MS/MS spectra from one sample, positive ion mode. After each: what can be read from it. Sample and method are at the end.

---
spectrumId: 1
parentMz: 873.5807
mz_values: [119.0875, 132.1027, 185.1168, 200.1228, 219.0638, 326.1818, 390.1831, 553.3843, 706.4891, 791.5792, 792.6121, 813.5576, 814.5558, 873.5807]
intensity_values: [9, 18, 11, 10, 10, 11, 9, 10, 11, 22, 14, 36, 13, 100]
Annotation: Neutral losses: C2H4O2 to 813.5576. By mass alone: 132.1027 C6H14NO2+. tR 10.4 min.

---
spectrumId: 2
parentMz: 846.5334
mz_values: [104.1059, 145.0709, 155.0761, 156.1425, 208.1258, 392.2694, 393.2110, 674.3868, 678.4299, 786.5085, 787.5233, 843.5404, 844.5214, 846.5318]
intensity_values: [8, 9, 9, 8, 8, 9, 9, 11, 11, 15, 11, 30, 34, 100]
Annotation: Neutral losses: C2H4O2 to 786.5085. By mass alone: 104.1059 C5H14NO+. Possible markers: 104.1059 (choline). tR 9.7 min.

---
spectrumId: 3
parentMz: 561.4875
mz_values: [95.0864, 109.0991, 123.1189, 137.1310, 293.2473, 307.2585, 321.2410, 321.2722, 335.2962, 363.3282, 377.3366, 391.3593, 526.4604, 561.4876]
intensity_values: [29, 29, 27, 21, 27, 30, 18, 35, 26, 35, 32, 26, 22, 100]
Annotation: Tentative composition C36H65O4+. The call may need more than this one scan. tR 7.2 min.

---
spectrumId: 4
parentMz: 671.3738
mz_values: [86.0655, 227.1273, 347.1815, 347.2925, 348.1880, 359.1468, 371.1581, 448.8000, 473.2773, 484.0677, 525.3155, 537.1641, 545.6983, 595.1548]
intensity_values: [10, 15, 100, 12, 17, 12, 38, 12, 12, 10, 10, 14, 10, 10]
label: [null, "C12H19O4+", null, null, null, null, null, null, null, null, "C30H46NaO6+", null, null, null]
Annotation: Tentative composition C36H56NaO10+. tR 6.7 min.

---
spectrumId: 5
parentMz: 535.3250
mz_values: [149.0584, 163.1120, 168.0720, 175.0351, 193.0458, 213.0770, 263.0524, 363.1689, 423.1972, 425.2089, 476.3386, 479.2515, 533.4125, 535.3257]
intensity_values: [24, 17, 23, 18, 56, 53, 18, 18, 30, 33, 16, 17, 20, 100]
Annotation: By mass alone: 163.1120 C11H15O+. tR 9.2 min.

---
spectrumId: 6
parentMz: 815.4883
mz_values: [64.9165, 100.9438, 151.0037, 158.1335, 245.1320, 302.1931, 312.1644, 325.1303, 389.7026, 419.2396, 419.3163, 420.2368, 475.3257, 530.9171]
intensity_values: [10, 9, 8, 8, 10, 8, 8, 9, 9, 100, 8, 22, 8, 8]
label: [null, null, null, null, "C19H17+", null, null, null, null, null, "C26H43O4+", null, null, null]
Annotation: Tentative composition C44H72NaO12+. This scan alone may not settle the call. tR 5.9 min.

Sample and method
Study organism: Homo sapiens
Instrument: maXis
Study design: Clinical bacterial isolates from cystic fibrosis patients were grown on Todd Hewitt agar and profiled by LC-MS. Runs include isolates of several species plus blanks and mixed controls.
Preparation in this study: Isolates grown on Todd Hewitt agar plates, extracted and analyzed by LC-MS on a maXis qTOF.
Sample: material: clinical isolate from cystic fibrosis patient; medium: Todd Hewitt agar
Study: CF Strains Todd Hewitt Agar
Tags: Cystic fibrosis, bacterial isolates
Repository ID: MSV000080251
